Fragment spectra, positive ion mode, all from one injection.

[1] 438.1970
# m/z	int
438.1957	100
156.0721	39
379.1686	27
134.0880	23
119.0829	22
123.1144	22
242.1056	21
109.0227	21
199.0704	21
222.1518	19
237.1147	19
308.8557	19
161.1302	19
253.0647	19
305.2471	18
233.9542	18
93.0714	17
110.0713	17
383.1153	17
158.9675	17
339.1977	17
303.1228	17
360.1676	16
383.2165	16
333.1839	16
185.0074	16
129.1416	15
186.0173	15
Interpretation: Small ions: 110.0713 C5H8N3+. Commonly read as 110.0713 (histidine immonium), though other structures fit. tR 6.0 min.

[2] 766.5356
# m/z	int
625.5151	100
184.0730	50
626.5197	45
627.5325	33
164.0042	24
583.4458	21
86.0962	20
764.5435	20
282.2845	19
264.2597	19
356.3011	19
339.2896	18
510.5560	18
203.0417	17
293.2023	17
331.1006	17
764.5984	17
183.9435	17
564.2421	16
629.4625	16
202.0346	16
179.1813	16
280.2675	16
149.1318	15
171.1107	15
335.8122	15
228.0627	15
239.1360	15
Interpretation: Ion formula probably C43H77NO8P+. tR 9.1 min.

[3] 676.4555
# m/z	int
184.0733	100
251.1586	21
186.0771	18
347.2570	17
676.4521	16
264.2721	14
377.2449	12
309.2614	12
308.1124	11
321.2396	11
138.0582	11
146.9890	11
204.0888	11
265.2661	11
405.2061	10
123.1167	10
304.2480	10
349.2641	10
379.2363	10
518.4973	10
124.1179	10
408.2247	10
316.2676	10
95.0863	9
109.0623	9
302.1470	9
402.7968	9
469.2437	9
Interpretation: Ion formula probably C35H67NO9P+. Class: Glycerophospholipids. Confidence 0.75. tR 8.0 min.
Fragment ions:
  676.4521: C35H67NO9P+ (precursor)
  405.2061: C19H34O7P+
  377.2449: C19H38O5P+
  347.2570: C22H35O3+
  304.2480: C16H34NO4+
  123.1167: C9H15+
  95.0863: C7H11+

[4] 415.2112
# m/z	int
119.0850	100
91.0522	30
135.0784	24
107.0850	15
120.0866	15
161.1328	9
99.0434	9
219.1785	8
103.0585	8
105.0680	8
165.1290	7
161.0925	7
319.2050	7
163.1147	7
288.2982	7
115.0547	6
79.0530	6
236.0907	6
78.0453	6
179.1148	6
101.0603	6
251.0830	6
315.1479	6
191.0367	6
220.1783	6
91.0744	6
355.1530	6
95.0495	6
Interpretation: Likely formula C24H30O6 ([M+H]+, ion C24H31O6+). Confidence 0.79. tR 5.7 min.
Fragment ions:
  355.1530: C21H23O5+ loss of C3H8O
  319.2050: C23H27O+ loss of CH4O5
  161.1328: C12H17+
  119.0850: C9H11+
  115.0547: C9H7+
  107.0850: C8H11+
  101.0603: C5H9O2+
  99.0434: C5H7O2+
  95.0495: C6H7O+

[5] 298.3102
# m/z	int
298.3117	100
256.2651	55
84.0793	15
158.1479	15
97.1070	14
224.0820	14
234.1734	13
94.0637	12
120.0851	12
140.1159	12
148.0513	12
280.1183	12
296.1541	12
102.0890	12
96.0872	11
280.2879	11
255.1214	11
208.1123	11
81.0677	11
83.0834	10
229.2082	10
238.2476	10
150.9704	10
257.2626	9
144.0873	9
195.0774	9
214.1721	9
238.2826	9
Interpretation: Ion formula C19H40NO+; adduct and structure open. Much of the strong signal is not assigned to this ion. tR 9.4 min.

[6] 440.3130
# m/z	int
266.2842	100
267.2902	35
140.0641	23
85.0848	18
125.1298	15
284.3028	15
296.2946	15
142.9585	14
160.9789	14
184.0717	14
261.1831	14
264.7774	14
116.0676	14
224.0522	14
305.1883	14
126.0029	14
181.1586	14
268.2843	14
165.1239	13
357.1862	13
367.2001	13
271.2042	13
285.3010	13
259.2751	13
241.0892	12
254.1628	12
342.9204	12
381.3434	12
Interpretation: Small ions: 165.1239 C6H17N2O3+. tR 6.9 min.

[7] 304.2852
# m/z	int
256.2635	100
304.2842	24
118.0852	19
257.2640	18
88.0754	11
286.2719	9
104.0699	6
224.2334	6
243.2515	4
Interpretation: Candidate ion formulas, none certain: C17H38NO3+ (score 0.60, explains 31%). The first would be C17H37NO3 as [M+H]+. Under C17H38NO3+: peaks explained: 256.2635 C16H34NO+, 104.0699 C4H10NO2+, 88.0754 C4H10NO+. tR 5.9 min.

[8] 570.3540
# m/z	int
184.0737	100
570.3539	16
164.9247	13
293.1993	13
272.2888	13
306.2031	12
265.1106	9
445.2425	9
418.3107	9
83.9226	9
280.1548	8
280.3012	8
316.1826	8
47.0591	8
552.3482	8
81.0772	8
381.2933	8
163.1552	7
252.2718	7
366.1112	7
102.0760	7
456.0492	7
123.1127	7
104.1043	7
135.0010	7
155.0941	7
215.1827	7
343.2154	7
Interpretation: A weak lead: LPC 22:5, C30H52NO7P, [M+H]+. Confidence 0.57. tR 6.9 min.
Fragment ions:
  570.3539: C30H53NO7P+ (precursor)
  552.3482: C30H51NO6P+ loss of H2O
  293.1993: C17H27NO3+•
  280.3012: C19H38N+
  280.1548: C15H22NO4+

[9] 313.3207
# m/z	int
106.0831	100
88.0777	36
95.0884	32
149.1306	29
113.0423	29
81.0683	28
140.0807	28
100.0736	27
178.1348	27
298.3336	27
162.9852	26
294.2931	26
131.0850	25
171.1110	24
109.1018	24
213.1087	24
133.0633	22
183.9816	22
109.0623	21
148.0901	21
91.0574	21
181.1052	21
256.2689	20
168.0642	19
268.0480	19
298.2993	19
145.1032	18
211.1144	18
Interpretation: Small ions: 109.1018 C8H13+. tR 6.2 min.

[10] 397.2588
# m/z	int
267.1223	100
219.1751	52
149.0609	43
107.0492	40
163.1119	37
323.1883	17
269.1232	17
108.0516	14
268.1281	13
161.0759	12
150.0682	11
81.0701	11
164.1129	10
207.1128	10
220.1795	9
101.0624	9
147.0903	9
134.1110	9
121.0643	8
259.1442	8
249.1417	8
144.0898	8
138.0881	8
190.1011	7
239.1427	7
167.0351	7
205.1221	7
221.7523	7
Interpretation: [M+H]+ of C22H36O6; best candidate, uncertain: CC(C)(C)c1cc(CCC(=O)OCC(CO)(CO)CO)cc(C(C)(C)C)c1O. Confidence 0.54. tR 5.9 min.
Ranked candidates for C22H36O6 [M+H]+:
  CC(C)(C)c1cc(CCC(=O)OCC(CO)(CO)CO)cc(C(C)(C)C)c1O, p=0.54
  other, p=0.46
Fragment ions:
  267.1223: C14H19O5+ loss of C8H18O
  219.1751: C15H23O+ loss of C7H14O5
  205.1221: C13H17O2+ loss of C9H20O4
  167.0351: C8H7O4+
  163.1119: C11H15O+
  150.0682: C9H10O2+•
  149.0609: C9H9O2+
  121.0643: C8H9O+
  107.0492: C7H7O+
  81.0701: C6H9+

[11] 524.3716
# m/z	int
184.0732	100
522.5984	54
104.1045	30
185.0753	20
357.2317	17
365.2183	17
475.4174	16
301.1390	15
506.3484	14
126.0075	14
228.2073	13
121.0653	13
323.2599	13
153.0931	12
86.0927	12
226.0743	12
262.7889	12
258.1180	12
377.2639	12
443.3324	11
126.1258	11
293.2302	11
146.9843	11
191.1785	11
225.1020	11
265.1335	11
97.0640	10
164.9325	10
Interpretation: Ion formula C26H55NO7P+; adduct and structure open. tR 7.7 min.

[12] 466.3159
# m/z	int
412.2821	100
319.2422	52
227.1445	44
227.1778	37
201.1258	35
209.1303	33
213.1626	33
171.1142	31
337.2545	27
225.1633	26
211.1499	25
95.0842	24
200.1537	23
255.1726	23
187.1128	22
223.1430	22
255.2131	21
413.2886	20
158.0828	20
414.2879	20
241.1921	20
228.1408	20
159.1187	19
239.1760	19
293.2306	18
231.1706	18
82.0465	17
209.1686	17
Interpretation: Likely formula C26H40O6 ([M+NH4]+, ion C26H44NO6+). tR 4.5 min.

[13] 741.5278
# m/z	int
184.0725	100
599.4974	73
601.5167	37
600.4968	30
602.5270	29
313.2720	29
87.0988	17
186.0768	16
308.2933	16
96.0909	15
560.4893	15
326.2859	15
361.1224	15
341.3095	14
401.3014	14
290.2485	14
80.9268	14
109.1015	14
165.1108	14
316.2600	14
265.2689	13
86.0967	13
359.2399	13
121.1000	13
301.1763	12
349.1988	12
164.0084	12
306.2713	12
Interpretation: Small ions: 109.1015 C8H13+, 86.0967 C5H12N+. tR 9.1 min.

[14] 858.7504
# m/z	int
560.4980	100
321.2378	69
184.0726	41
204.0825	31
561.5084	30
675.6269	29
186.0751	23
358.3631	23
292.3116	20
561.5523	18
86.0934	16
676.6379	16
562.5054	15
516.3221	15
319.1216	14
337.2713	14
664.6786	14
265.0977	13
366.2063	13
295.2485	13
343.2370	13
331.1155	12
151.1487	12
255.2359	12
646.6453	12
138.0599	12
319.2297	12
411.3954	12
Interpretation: Small ions: 151.1487 C11H19+. tR 7.9 min.

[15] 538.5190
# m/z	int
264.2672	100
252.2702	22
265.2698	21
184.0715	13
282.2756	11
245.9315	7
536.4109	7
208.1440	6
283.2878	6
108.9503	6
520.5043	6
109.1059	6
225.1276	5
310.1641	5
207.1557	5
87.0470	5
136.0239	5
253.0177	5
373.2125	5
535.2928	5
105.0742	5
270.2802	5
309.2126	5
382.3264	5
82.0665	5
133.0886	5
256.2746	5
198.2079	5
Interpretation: Ion formula C34H68NO3+; adduct and structure open. tR 7.9 min.

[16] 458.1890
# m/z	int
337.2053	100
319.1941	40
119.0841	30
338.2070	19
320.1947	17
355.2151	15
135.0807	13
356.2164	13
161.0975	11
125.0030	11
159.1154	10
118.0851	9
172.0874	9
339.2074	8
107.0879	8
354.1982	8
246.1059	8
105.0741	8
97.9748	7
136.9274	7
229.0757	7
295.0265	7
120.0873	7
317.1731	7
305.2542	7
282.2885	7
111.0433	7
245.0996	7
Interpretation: Small ions: 135.0807 C9H11O+. tR 6.0 min.

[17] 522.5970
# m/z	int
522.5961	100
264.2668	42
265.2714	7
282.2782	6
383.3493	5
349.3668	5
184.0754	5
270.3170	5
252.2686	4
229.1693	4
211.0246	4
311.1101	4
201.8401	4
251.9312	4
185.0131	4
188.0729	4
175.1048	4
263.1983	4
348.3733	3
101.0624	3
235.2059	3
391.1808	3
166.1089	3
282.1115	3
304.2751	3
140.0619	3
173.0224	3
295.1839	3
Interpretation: Ion formula probably C36H76N+. tR 8.4 min.

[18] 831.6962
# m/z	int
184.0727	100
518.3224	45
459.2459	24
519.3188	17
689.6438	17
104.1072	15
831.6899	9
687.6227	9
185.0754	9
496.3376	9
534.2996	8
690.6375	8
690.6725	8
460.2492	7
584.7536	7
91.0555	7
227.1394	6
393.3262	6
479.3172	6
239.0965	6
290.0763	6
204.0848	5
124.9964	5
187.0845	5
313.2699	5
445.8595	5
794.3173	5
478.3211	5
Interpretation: Ion formula probably C47H96N2O7P+. Class: Glycerophospholipids. Confidence 0.74. tR 6.8 min.
Fragment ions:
  831.6899: C47H96N2O7P+ (precursor)
  690.6375: C44H84NO4+ loss of C3H12NO3P
  227.1394: C11H19N2O3+
  187.0845: C4H16N2O4P+
  104.1072: C5H14NO+

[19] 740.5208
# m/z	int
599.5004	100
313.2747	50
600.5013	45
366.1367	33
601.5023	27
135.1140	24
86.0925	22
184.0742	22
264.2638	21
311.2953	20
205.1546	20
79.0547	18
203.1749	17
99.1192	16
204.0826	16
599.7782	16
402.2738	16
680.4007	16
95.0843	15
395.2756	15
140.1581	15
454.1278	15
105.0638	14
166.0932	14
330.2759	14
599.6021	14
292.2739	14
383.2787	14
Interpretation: Ion formula probably C41H75NO8P+. tR 8.6 min.

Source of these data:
Organism: Homo sapiens sputum microbiota with fermented food microbes
Instrument: maXis
Material: cystic fibrosis sputum
Treatment: co-culture with fermented food FF12
Title: CF Sputum vs. Food
Repository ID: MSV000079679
